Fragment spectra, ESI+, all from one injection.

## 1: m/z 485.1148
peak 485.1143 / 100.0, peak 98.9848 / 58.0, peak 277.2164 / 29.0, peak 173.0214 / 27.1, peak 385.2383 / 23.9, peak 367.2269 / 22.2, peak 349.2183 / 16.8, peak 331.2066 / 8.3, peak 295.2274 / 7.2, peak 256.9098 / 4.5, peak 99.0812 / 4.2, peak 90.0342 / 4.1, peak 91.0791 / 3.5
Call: Ion formula probably C23H21F3N2NaO3S+. This ion alone may not settle the call. tR 19.0 min.

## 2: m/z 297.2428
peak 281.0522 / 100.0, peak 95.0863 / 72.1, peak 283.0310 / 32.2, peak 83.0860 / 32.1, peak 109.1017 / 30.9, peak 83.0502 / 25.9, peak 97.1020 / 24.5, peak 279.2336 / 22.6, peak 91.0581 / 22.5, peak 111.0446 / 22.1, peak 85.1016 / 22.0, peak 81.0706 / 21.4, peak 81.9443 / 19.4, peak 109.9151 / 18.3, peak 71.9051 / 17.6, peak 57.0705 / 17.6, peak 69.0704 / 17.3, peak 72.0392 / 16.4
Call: Composition C18H33O3+; not identified further. A better scan would help confirm this. Confidence 0.98. tR 19.0 min.
Assigned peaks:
- 57.0705 C4H9+
- 69.0704 C5H9+
- 81.0706 C6H9+
- 83.0502 C5H7O+
- 83.0860 C6H11+
- 85.1016 C6H13+
- 95.0863 C7H11+
- 97.1020 C7H13+
- 109.1017 C8H13+
- 111.0446 C6H7O2+
- 279.2336 C18H31O2+ loss of H2O

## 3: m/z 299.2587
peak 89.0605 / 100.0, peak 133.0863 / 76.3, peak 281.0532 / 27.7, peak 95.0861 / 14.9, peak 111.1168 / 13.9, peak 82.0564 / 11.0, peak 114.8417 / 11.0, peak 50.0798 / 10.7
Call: Ion formula probably C18H35O3+. Confidence 0.87. tR 19.1 min.
Structure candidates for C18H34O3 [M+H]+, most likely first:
- [(Z)-hexadec-9-enyl] 2-hydroxyacetate, CCCCCCC=CCCCCCCCCOC(=O)CO: 0.15
- hexadec-11-enyl 2-hydroxyacetate, CCCCC=CCCCCCCCCCCOC(=O)CO: 0.07
- methyl 2-tetradecyloxirane-2-carboxylate, CCCCCCCCCCCCCCC1(C(=O)OC)CO1: 0.05
- something else: 0.73
Assigned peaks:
- 95.0861 C7H11+
- 111.1168 C8H15+

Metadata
Organism: Mus musculus
Instrument: Q-Exactive
Study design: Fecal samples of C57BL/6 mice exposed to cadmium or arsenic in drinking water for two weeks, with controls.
Strain: C57BL/6
Medium: drinking water
Method: nanoLC Q-Exactive positive DDA
Material: feces
Time: 2 weeks exposure
Title: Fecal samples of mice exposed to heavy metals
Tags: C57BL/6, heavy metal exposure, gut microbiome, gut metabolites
